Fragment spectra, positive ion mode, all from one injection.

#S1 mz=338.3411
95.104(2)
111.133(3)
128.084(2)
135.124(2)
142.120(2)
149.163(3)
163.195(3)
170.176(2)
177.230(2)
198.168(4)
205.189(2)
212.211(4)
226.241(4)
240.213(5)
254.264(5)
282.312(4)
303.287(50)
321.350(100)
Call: Tentative composition C22H44NO+. A better scan would help confirm this. Some main peaks are unassigned, so the spectrum may be mixed. It comes off at 860 s.

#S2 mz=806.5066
152.007(5) C3H3N3NaO3+
219.174(4) C15H23O+
241.157(4) C15H22NaO+
370.174(23) C18H25N3NaO4+
588.341(17)
806.509(100) C48H69N3NaO6+ (precursor)
Call: [M+Na]+ of C48H69N3O6; a weak lead is CC(C)Cc1cc(Cn2c(=O)n(Cc3cc(CC(C)C)c(O)c(C(C)(C)C)c3)c(=O)n(Cc3cc(CC(C)C)c(O)c(C(C)(C)C)c3)c2=O)cc(C(C)(C)C)c1O or something close to it. Class: Benzene and substituted derivatives. Estimated probability 0.51. It comes off at 865 s.
Structure candidates for C48H69N3O6 [M+Na]+, most likely first: Irganox 3114, CC(C)(C)c1cc(Cn2c(=O)n(Cc3cc(C(C)(C)C)c(O)c(C(C)(C)C)c3)c(=O)n(Cc3cc(C(C)(C)C)c(O)c(C(C)(C)C)c3)c2=O)cc(C(C)(C)C)c1O 30%; CC(C)Cc1cc(Cn2c(=O)n(Cc3cc(CC(C)C)c(O)c(C(C)(C)C)c3)c(=O)n(Cc3cc(CC(C)C)c(O)c(C(C)(C)C)c3)c2=O)cc(C(C)(C)C)c1O 3%; other 67%

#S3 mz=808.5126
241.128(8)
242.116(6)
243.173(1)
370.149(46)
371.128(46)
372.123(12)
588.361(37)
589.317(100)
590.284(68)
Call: Tentative composition C48H69N3NaO6+. The selected precursor is its M+2 isotope peak. Estimated probability 0.72. It comes off at 869 s.

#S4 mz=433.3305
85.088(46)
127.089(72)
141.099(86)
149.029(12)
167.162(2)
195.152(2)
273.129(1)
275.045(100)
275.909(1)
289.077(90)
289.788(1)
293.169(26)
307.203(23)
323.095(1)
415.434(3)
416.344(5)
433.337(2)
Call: Tentative composition C27H45O4+. A better scan would help confirm this. Some main peaks are unassigned, so the spectrum may be mixed. It comes off at 871 s.

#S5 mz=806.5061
219.275(1)
241.158(7) C17H21O+
370.155(50)
587.705(3)
588.347(100) C38H47NNaO3+
Call: C48H69N3NaO6+; most likely C48H69N3O6 as [M+Na]+. No structure assigned. Class: Benzene and substituted derivatives. A better scan would help confirm this. Estimated probability 0.75. It comes off at 876 s.
Structure candidates for C48H69N3O6 [M+Na]+, most likely first: Irganox 3114, CC(C)(C)c1cc(Cn2c(=O)n(Cc3cc(C(C)(C)C)c(O)c(C(C)(C)C)c3)c(=O)n(Cc3cc(C(C)(C)C)c(O)c(C(C)(C)C)c3)c2=O)cc(C(C)(C)C)c1O 30%; other 70%

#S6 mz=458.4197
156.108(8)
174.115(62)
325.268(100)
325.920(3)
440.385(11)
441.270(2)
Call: Tentative composition C27H56NO4+. A better scan would help confirm this. Some main peaks are unassigned, so the spectrum may be mixed. It comes off at 879 s.

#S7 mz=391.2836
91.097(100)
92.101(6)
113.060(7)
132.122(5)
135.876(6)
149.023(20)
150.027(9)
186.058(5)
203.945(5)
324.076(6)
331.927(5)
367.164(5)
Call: Tentative composition C24H39O4+. A better scan would help confirm this. Some main peaks are unassigned, so the spectrum may be mixed. It comes off at 881 s.

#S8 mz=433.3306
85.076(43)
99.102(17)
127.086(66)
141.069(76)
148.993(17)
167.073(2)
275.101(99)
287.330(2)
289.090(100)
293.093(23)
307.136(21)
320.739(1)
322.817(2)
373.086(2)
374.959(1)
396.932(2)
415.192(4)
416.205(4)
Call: Tentative composition C27H45O4+. A better scan would help confirm this. Some main peaks are unassigned, so the spectrum may be mixed. It comes off at 885 s.

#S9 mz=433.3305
98.984(5)
120.141(1)
149.023(100) C8H5O3+
185.862(1)
195.042(19)
228.114(1)
433.334(1) C27H45O4+ (precursor)
Call: Tentative composition C27H45O4+. Class: Benzene and substituted derivatives. Estimated probability 0.63. It comes off at 894 s.

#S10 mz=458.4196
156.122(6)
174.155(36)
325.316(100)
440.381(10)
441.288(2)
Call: Tentative composition C27H56NO4+. A better scan would help confirm this. It comes off at 897 s.

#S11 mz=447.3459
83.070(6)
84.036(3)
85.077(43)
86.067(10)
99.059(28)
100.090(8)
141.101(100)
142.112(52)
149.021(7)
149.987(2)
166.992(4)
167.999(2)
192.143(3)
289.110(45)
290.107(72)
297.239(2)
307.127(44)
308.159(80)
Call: Composition C28H47O4+; not identified further. A better scan would help confirm this. Some main peaks are unassigned, so the spectrum may be mixed. It comes off at 902 s.

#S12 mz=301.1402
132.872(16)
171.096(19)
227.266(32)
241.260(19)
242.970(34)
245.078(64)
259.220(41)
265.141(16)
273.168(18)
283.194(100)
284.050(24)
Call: Tentative composition C16H22NaO4+. It comes off at 903 s.

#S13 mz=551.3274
327.077(3)
383.141(29) C22H24O4P+
439.203(100) C26H32O4P+
495.266(17) C30H40O4P+
Call: Tentatively bis(2,4-ditert-butylphenyl) phenyl phosphate, CC(C)(C)c1ccc(OP(=O)(Oc2ccccc2)Oc2ccc(C(C)(C)C)cc2C(C)(C)C)c(C(C)(C)C)c1 (C34H47O4P, [M+H]+). Class: Organic phosphoric acids and derivatives. Estimated probability 0.55. It comes off at 911 s.
Structure candidates for C34H47O4P [M+H]+, most likely first: bis(2,4-ditert-butylphenyl) phenyl phosphate, CC(C)(C)c1ccc(OP(=O)(Oc2ccccc2)Oc2ccc(C(C)(C)C)cc2C(C)(C)C)c(C(C)(C)C)c1 55%; other 45%

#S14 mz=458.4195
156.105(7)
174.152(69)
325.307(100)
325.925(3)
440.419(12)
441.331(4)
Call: Tentative composition C27H56NO4+. A better scan would help confirm this. It comes off at 913 s.

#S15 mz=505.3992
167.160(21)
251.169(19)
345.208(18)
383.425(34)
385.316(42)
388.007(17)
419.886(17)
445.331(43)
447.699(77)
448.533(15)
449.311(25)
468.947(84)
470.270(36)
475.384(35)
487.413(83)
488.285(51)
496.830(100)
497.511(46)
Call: Tentative composition C30H53N2O4+. A better scan would help confirm this. Some main peaks are unassigned, so the spectrum may be mixed. It comes off at 918 s.

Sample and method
Species: Homo sapiens
MS platform: LTQ Velos ETD
Method: lipidomics LC-MS/MS positive mode
Clinical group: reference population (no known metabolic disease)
Material: cerebrospinal fluid
Dataset: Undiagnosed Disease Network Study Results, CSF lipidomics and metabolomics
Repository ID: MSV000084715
